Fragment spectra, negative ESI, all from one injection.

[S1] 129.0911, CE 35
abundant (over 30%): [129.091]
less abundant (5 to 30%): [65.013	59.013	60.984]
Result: Best ion formula, uncertain: C7H13O2-. Eluted at 594 s.

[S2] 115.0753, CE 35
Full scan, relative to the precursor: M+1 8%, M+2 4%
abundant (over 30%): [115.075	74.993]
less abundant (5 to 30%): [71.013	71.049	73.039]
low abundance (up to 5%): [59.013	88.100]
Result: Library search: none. No confident formula. Fragments with one fitting formula: 73.039 C2H5N2O-, 71.013 C3H3O2-, 59.013 C2H3O2-. Eluted at 579 s.

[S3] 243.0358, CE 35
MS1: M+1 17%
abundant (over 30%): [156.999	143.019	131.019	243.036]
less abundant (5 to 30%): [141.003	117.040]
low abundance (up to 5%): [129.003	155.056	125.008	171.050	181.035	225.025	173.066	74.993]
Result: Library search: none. Candidate ion formulas, none certain: C7H7N4O6-, score 0.73. If right, neutral C7H8N4O6, [M-H]-. Eluted at 598 s.

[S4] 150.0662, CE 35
abundant (over 30%): [108.056 [C5H6N3- (C2H2O lost)]	67.029 [C3H3N2- (C4H5NO lost)]	75.993	109.040 [C5H5N2O- (C2H3N lost)]	150.067 [precursor]	91.029 [C5H3N2- (C2H5NO lost)]	81.045 [C4H5N2- (C3H3NO lost)]]
less abundant (5 to 30%): [76.990	65.013 [C3HN2- (C4H7NO lost)]	123.019	82.029 [C4H4NO- (C3H4N2 lost)]	108.044 [C6H6NO- (CH2N2 lost)]	110.047	136.015	87.869]
Result: Best ion formula, uncertain: C7H8N3O-. A better scan would help confirm this. Eluted at 574 s.

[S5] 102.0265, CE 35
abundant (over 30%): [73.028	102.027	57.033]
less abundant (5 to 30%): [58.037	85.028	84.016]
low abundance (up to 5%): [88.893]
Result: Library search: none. No confident formula. The spectrum may be mixed. Eluted at 590 s.

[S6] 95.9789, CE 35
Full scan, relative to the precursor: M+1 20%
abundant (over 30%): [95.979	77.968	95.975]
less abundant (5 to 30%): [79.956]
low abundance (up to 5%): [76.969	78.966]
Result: Reads as inorganic or metal-containing ion. Eluted at 579 s.

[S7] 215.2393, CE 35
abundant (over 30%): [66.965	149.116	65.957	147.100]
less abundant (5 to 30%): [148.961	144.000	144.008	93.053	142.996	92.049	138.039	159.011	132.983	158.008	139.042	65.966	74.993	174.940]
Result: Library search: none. No confident formula. The spectrum may be mixed. Eluted at 592 s.

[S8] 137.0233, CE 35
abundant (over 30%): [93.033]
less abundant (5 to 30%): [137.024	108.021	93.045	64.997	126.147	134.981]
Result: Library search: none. Candidate ion formulas, none certain: C7H5O3-, score 0.66. If right, neutral C7H6O3, [M-H]-. Mass differences fit CO2 to 93.033. The spectrum may be mixed. Eluted at 574 s.

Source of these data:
MS platform: Q Exactive
Study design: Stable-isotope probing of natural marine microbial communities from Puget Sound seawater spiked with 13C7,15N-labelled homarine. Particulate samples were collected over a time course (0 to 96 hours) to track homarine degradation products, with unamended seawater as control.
Sample metadata: run type: standard; method: HILIC negative mode DDA; material: standard mix of compounds in water; chromatography: HILIC; SeQuant ZIC- pHILIC (150 x 2.1mm,5um); sample source: Standards
Title: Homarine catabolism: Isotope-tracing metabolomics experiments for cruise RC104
